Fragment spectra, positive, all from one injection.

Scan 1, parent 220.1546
71.0496 / 23 <C4H7O+>
81.0338 / 46 <C5H5O+>
83.0494 / 31 <C5H7O+>
85.0286 / 41 <C4H5O2+>
87.0443 / 20 <C4H7O2+>
95.0493 / 21 <C6H7O+>
97.0287 / 22 <C5H5O2+>
97.0651 / 28 <C6H9O+>
99.0442 / 76 <C5H7O2+>
113.0599 / 21 <C6H9O2+>
121.0650 / 25 <C8H9O+>
125.0600 / 39 <C7H9O2+>
139.0755 / 39 <C8H11O2+>
141.0551 / 28
143.0706 / 21 <C7H11O3+>
161.0600 / 51
167.0706 / 100
173.0121 / 56
185.0812 / 89
191.0227 / 39
203.0708 / 26
220.1546 / 42 <C10H22NO4+ (precursor)>
Best ion formula, uncertain: C10H22NO4+. A better scan would help confirm this. RT 0.4 min.

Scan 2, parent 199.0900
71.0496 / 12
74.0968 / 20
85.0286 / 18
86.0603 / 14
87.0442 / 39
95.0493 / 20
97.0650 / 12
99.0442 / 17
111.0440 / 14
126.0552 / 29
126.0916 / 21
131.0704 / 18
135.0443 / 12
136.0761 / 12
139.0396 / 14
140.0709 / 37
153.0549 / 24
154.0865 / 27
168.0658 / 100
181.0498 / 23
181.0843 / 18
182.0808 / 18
Small ions: 86.0603 C4H8NO+, 74.0968 C4H12N+. No confident formula. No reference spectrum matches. RT 0.4 min.

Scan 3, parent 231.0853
71.0495 / 9 <C4H7O+>
83.0495 / 11 <C5H7O+>
86.0604 / 12
87.0443 / 15 <C4H7O2+>
95.0493 / 13 <C6H7O+>
97.0650 / 9 <C6H9O+>
99.0443 / 32 <C5H7O2+>
107.0492 / 14 <C7H7O+>
111.0445 / 14 <C6H7O2+>
125.0600 / 38 <C7H9O2+>
139.0391 / 10 <C7H7O3+>
153.0549 / 100 <C8H9O3+>
154.0584 / 13
155.0345 / 22
168.0108 / 11
173.0128 / 13
173.0813 / 76 <C8H13O4+>
181.0500 / 27
191.0229 / 10
196.0973 / 13
199.0607 / 21
231.0847 / 75 <C8H16NaO6+ (precursor)>
Ion C8H16NaO6+, likely [M+Na]+ of C8H16O6; structure open. A better scan would help confirm this. RT 0.4 min.

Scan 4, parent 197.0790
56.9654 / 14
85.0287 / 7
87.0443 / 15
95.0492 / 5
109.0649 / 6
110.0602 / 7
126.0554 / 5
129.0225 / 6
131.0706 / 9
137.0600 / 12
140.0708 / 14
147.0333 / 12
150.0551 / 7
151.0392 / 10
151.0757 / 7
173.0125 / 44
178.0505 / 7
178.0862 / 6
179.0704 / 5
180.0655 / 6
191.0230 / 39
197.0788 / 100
Best ion formula, uncertain: C8H14NaO4+. A better scan would help confirm this. RT 0.5 min.

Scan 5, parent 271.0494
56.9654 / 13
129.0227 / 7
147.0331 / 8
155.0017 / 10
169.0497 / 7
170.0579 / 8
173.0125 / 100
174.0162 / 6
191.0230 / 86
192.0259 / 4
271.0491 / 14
Likely metal adduct ion. RT 0.5 min.

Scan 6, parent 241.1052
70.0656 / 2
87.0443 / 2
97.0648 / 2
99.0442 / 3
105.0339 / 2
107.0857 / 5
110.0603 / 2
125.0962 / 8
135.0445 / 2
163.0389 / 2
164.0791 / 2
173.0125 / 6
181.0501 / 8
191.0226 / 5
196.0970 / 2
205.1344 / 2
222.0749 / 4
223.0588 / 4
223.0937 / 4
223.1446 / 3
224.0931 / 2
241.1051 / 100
Losses from the precursor: H2O to 223.0937. Small ions: 87.0443 C4H7O2+, 70.0656 C4H8N+. No confident formula. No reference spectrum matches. RT 0.5 min.

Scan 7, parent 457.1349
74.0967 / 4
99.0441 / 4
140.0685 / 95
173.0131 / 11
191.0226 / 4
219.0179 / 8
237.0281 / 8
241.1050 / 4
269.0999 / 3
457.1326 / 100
Best ion formula, uncertain: C18H26NaO12+. This ion alone may not settle the call. Much of the strong signal is not assigned to this ion. RT 0.5 min.

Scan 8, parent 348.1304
69.0340 / 5 <C4H5O+>
83.0494 / 3 <C5H7O+>
85.0287 / 3 <C4H5O2+>
97.0287 / 3 <C5H5O2+>
99.0444 / 3 <C5H7O2+>
115.0394 / 4 <C5H7O3+>
123.0443 / 4 <C7H7O2+>
140.0687 / 5
161.0188 / 6
167.0699 / 4 <C9H11O3+>
168.0662 / 11 <C8H10NO3+>
173.0124 / 5
176.0821 / 5
188.0821 / 6
203.0933 / 13 <C12H13NO2+•>
214.0621 / 11 <C13H10O3+•>
216.0883 / 19 <C9H14NO5+>
233.0426 / 4
259.0817 / 10 <C11H15O7+>
303.1091 / 44 <C13H19O8+>
304.1111 / 5
348.1311 / 100 <C14H22NO9+ (precursor)>
Ion C14H22NO9+, likely [M+H]+ of C14H21NO9; structure open. A better scan would help confirm this. RT 0.5 min.

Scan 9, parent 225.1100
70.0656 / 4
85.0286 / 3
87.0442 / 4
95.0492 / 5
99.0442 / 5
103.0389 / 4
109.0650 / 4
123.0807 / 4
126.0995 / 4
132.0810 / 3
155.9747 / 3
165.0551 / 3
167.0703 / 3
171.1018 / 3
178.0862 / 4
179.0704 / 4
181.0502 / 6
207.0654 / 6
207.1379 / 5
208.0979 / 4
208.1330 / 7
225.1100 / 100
Small ions: 132.0810 C9H10N+, 103.0389 C4H7O3+, 87.0442 C4H7O2+, 85.0286 C4H5O2+, 70.0656 C4H8N+. No confident formula. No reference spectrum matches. RT 0.5 min.

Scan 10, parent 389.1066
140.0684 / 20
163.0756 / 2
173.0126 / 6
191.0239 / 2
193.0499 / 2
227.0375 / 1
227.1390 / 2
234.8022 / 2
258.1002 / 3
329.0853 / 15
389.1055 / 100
Best ion formula, uncertain: C14H22NaO11+. This ion alone may not settle the call. RT 0.5 min.

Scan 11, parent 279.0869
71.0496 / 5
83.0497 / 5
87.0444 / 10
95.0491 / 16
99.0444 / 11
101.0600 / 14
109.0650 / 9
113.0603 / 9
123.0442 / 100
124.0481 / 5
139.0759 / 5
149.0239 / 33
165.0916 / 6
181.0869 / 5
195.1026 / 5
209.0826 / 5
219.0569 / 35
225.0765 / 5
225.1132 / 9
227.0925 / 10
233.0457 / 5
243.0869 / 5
Small ions: 113.0603 C6H9O2+, 87.0444 C4H7O2+. No confident formula. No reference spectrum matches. RT 0.5 min.

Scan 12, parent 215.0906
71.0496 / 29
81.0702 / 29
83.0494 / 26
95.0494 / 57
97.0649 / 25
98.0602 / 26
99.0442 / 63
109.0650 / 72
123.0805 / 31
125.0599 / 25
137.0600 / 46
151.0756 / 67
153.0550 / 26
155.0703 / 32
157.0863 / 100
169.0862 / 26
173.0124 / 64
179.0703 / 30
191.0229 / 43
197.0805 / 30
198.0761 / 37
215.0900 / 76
Losses from the precursor: H2O to 197.0805, 2 H2O to 179.0703, C2H4O2 to 155.0703, CH2O2 + H2O to 151.0756. Small ions: 81.0702 C6H9+, 71.0496 C4H7O+. No confident formula. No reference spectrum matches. RT 0.5 min.

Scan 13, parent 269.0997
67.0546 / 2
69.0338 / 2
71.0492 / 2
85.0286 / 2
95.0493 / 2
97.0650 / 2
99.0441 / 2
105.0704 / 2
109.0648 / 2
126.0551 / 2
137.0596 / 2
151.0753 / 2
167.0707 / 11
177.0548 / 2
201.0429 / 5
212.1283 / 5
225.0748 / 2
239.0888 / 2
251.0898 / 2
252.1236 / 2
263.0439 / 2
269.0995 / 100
Losses from the precursor: H2O to 251.0898, CH2O to 239.0888. Small ions: 105.0704 C8H9+, 85.0286 C4H5O2+, 67.0546 C5H7+. No confident formula. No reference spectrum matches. RT 0.5 min.

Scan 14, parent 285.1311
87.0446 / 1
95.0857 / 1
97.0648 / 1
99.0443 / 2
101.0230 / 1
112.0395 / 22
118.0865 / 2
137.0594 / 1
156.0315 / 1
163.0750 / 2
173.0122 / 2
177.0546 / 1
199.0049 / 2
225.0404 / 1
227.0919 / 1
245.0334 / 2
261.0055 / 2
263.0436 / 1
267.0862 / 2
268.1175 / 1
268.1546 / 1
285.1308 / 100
Best ion formula, uncertain: C12H22NaO6+. The call may need more than this one scan. RT 0.5 min.

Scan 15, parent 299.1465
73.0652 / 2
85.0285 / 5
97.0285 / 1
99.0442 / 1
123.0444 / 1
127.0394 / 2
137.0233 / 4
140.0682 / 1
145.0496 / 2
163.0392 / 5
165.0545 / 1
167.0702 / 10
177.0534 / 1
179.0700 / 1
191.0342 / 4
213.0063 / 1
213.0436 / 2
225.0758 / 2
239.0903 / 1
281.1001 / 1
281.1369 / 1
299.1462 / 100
Losses from the precursor: H2O to 281.1369. Small ions: 85.0285 C4H5O2+. No confident formula. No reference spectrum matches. RT 0.5 min.

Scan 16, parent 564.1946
85.0284 / 11 <C4H5O2+>
97.0287 / 5 <C5H5O2+>
180.0865 / 5 <C6H14NO5+>
191.0704 / 5 <C11H11O3+>
219.0647 / 21 <C12H11O4+>
257.0817 / 7 <C15H13O4+>
260.0673 / 8
275.0911 / 100 <C15H15O5+>
276.0959 / 20
287.0547 / 6 <C15H11O6+>
301.0712 / 8 <C16H13O6+>
319.0817 / 25
337.0932 / 42 <C16H17O8+>
Ion C23H34NO15+, likely [M+NH4]+ of C23H30O15; structure open. RT 0.5 min.

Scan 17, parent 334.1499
85.0288 / 7 <C4H5O2+>
123.0442 / 6 <C7H7O2+>
137.0600 / 100 <C8H9O2+>
138.0634 / 7
139.0388 / 6 <C7H7O3+>
149.0601 / 12 <C9H9O2+>
150.0634 / 12
155.0340 / 7 <C7H7O4+>
163.0389 / 5 <C9H7O3+>
167.0707 / 3
171.0656 / 5 <C8H11O4+>
Likely 2-Hydroxy-4-(2-hydroxyethyl)phenyl-beta-D-glucopyranoside, OCCc1ccc(OC2OC(CO)C(O)C(O)C2O)c(O)c1 or a close isomer (C14H20O8, [M+NH4]+). RT 0.5 min.

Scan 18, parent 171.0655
69.0339 / 17 <C4H5O+>
72.0448 / 12
79.0545 / 26 <C6H7+>
81.0702 / 51 <C6H9+>
83.0494 / 27 <C5H7O+>
87.0442 / 15 <C4H7O2+>
89.0711 / 18
95.0493 / 36 <C6H7O+>
97.0650 / 29 <C6H9O+>
107.0493 / 10 <C7H7O+>
109.0649 / 16 <C7H9O+>
111.0443 / 50 <C6H7O2+>
111.0806 / 23
113.0598 / 18 <C6H9O2+>
124.0760 / 41
125.0600 / 100 <C7H9O2+>
125.0963 / 11
139.0392 / 41 <C7H7O3+>
148.9773 / 20
153.0551 / 12 <C8H9O3+>
153.0912 / 20
171.0655 / 11 <C8H11O4+ (precursor)>
Ion C8H11O4+, likely [M+H]+ of C8H10O4; structure open. RT 0.5 min.

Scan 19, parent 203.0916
58.0656 / 28
71.0495 / 35 <C4H7O+>
81.0702 / 25 <C6H9+>
83.0494 / 27 <C5H7O+>
86.0603 / 52
87.0443 / 22 <C4H7O2+>
88.0394 / 42
95.0492 / 21 <C6H7O+>
97.0649 / 40 <C6H9O+>
99.0442 / 100 <C5H7O2+>
109.0652 / 24 <C7H9O+>
121.0649 / 31 <C8H9O+>
123.0445 / 48 <C7H7O2+>
123.0806 / 21
125.0600 / 50 <C7H9O2+>
139.0757 / 36 <C8H11O2+>
141.0912 / 21 <C8H13O2+>
149.0600 / 25 <C9H9O2+>
156.0751 / 22
167.0711 / 36 <C9H11O3+>
169.0499 / 21 <C8H9O4+>
185.0817 / 22 <C9H13O4+>
Composition C9H15O5+; not identified further. A better scan would help confirm this. RT 0.5 min.

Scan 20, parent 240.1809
59.0497 / 4 <C3H7O+>
89.0599 / 57 <C4H9O2+>
105.0337 / 8
107.0704 / 5 <C4H11O3+ (*OCCOCCO)>
133.0862 / 31
151.0968 / 5 <C6H15O4+ (*OCCOCCOCCO)>
163.0757 / 7
177.1125 / 7 <C8H17O4+>
195.1231 / 100 <C8H19O5+>
196.1263 / 9
[M+NH4]+ of C10H22O5, probably 3,6,9,12-Tetraoxatetradecan-1-ol, CCOCCOCCOCCOCCO. Class: Organooxygen compounds. RT 0.5 min.
Ranked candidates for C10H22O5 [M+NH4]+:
3,6,9,12-Tetraoxatetradecan-1-ol, CCOCCOCCOCCOCCO: 73%
something else: 27%

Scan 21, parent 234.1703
71.0495 / 19 <C4H7O+>
83.0494 / 24 <C5H7O+>
84.9601 / 30
95.0493 / 39 <C6H7O+>
97.0649 / 20 <C6H9O+>
99.0442 / 38 <C5H7O2+>
107.0856 / 32 <C8H11+>
109.0648 / 20 <C7H9O+>
113.0600 / 21 <C6H9O2+>
121.0650 / 22 <C8H9O+>
125.0963 / 27
127.0758 / 26 <C7H11O2+>
135.0809 / 33 <C9H11O+>
139.0756 / 38 <C8H11O2+>
141.0547 / 24
153.0914 / 44 <C9H13O2+>
155.0711 / 27
163.0758 / 33
179.1069 / 19
181.0863 / 65
199.0969 / 89
215.0897 / 100
Ion C11H24NO4+, likely [M+NH4]+ of C11H20O4; structure open. RT 0.5 min.

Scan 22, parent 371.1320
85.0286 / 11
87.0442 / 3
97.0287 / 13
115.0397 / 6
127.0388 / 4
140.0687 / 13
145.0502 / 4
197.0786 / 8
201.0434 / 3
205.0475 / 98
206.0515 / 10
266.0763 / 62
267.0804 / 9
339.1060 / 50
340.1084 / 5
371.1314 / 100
Losses from the precursor: CH4O to 339.1060. Small ions: 115.0397 C5H7O3+, 85.0286 C4H5O2+. No confident formula. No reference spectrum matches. RT 0.6 min.

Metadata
Organism or sample type: Homo sapiens
MS platform: Q Exactive
Run details: extract: ethanol-water (9:1); method: C18 reverse phase, positive ESI, Q Exactive; time: day 3; material: arm skin swab
MassIVE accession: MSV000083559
